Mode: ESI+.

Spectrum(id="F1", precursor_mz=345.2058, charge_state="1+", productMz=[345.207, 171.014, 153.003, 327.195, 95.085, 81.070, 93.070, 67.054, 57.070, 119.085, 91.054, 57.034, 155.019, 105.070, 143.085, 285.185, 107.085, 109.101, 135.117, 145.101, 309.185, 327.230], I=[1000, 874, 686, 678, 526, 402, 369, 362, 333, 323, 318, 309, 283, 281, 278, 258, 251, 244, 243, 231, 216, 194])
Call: Losses from the precursor: H2O to 327.195, 2 H2O to 309.185, C2H4O2 to 285.185. The ion is C21H29O4+. Confidence 0.92. Observed at 0.2 min.

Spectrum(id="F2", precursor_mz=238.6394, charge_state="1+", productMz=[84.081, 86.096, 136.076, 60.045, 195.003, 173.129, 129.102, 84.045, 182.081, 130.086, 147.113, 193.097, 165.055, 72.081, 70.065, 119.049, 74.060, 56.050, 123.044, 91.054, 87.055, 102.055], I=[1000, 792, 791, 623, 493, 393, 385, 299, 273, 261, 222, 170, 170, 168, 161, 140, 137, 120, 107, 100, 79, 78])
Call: Unassigned. Observed at 0.4 min.

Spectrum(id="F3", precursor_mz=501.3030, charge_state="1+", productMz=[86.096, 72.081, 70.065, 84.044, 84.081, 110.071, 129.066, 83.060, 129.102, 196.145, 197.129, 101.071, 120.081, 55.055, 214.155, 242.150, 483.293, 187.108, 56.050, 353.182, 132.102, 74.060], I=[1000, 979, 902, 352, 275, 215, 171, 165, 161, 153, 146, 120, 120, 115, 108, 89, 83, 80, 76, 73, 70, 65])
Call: Fragment formulas: 110.071 C5H8N3+, 86.096 C5H12N+, 84.081 C5H10N+, 84.044 C4H6NO+, 72.081 C4H10N+, 70.065 C4H8N+. Ion C22H41N6O7+, likely [M+H]+ of C22H40N6O7; structure open. Confidence 0.90. Observed at 2.3 min.

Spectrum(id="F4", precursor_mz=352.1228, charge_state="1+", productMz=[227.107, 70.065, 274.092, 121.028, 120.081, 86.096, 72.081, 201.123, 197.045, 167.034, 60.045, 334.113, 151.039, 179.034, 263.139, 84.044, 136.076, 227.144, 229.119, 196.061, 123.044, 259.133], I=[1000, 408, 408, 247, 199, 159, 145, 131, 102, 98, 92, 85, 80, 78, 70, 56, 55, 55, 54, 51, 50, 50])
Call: Assigned ions: 274.092 C11H16NO7+, 70.065 C4H8N+. Ion C13H22NO10+, likely [M+H]+ of C13H21NO10; structure open. Confidence 0.87. Observed at 2.5 min.
Candidates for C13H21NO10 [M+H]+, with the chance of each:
- N-Acetyl-9-O-acetylneuraminic acid, CC(=O)NC1C(O)CC(O)(C(=O)O)OC1C(O)C(O)COC(C)=O 11%
- CC(=O)NC1C(OC(C)=O)CC(O)(C(=O)O)OC1C(O)C(O)CO 6%
- CC(=O)NC1C(O)CC(OC(C)=O)(C(=O)O)OC1C(O)C(O)CO 5%
- 7-O-Acetyl-N-acetylneuraminic acid, CC(=O)NC1C(O)CC(O)(C(=O)O)OC1C(OC(C)=O)C(O)CO 4%
- other 74%

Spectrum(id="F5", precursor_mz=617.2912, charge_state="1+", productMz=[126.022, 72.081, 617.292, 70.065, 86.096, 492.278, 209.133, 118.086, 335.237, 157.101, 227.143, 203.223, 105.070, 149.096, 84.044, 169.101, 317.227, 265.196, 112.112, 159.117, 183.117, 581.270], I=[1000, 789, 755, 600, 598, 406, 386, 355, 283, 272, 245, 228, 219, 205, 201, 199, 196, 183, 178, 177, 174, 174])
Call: Losses from the precursor: 2 H2O to 581.270. Small ions: 157.101 C12H13+, 118.086 C5H12NO2+, 86.096 C5H12N+, 72.081 C4H10N+, 70.065 C4H8N+. Observed at 2.5 min.

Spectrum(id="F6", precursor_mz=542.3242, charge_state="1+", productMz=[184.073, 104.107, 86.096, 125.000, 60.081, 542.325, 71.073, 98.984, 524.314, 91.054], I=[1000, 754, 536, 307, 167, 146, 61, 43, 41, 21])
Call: Ion formula probably C26H50NNaO7P+. This ion alone may not settle the call. Confidence 0.87. Observed at 2.8 min.

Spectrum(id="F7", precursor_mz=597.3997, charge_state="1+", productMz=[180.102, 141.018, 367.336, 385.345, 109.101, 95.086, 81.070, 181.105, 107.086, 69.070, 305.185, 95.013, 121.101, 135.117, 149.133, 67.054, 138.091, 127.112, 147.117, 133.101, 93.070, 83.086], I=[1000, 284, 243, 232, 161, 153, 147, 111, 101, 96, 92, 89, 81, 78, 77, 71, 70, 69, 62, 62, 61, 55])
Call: Ion C33H57O9+, likely [M+H]+ of C33H56O9; structure open. A better scan would help confirm this. Confidence 0.84. Observed at 2.9 min.

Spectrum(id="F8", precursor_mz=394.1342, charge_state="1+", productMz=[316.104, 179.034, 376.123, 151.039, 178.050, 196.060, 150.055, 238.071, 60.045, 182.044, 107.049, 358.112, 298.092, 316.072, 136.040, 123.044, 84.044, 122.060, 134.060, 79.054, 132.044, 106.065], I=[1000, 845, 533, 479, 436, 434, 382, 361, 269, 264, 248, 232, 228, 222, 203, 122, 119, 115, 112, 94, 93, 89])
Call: Losses from the precursor: H2O to 376.123. The ion is C15H24NO11+. Confidence 1.00. Observed at 5.8 min.

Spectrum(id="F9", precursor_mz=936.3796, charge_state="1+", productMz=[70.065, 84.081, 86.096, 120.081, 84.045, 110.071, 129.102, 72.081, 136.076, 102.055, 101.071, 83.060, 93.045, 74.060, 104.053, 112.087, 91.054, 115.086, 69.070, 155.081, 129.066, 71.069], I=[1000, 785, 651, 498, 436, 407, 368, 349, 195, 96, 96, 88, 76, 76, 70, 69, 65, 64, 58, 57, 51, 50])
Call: Small ions: 120.081 C8H10N+, 86.096 C5H12N+, 84.081 C5H10N+, 84.045 C4H6NO+, 70.065 C4H8N+. Observed at 6.0 min.

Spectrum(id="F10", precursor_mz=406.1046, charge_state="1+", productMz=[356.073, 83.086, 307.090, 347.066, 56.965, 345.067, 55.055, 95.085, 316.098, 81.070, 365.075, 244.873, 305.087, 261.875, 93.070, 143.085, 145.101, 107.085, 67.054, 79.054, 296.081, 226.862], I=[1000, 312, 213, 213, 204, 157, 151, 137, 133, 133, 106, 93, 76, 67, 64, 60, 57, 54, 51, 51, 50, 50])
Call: Small ions: 95.085 C7H11+, 93.070 C7H9+, 83.086 C6H11+, 81.070 C6H9+, 55.055 C4H7+. Observed at 6.0 min.

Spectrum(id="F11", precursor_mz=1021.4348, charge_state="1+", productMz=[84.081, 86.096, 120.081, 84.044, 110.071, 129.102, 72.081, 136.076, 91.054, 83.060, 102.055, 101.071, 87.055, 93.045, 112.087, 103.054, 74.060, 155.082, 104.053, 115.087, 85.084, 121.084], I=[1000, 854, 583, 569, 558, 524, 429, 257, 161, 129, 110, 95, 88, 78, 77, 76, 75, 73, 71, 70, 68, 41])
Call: Small ions: 120.081 C8H10N+, 110.071 C5H8N3+, 86.096 C5H12N+, 84.081 C5H10N+, 84.044 C4H6NO+. Observed at 6.0 min.

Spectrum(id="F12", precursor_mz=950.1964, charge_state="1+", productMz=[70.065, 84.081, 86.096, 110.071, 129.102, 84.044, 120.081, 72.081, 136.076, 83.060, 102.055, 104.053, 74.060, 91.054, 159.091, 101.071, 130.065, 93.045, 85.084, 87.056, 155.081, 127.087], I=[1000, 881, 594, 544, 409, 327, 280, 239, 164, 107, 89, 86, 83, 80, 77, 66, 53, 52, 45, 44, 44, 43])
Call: Small ions: 129.102 C6H13N2O+, 110.071 C5H8N3+, 86.096 C5H12N+, 84.081 C5H10N+, 70.065 C4H8N+. Observed at 6.1 min.

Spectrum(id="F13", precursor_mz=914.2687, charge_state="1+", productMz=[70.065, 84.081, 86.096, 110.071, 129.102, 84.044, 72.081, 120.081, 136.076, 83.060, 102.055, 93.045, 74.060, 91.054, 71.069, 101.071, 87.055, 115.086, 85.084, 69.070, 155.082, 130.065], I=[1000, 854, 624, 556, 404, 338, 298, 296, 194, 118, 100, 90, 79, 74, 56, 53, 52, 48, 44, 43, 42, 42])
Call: Small ions: 129.102 C6H13N2O+, 110.071 C5H8N3+, 86.096 C5H12N+, 84.081 C5H10N+, 70.065 C4H8N+. Observed at 6.1 min.

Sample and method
Species: Mus musculus
Acquired on: Q Exactive
Study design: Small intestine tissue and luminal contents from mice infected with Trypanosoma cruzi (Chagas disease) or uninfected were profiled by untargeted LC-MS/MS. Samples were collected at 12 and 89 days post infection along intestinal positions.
This injection: time: 89 days post infection; health: healthy; setting: ileum; method: C8 reverse phase, positive mode, Q Exactive ddMS2; distance from anus: 15 cm; treatment: uninfected control; material: small intestine tissue
Data set: Mice GIMap Small-Intestine Positive
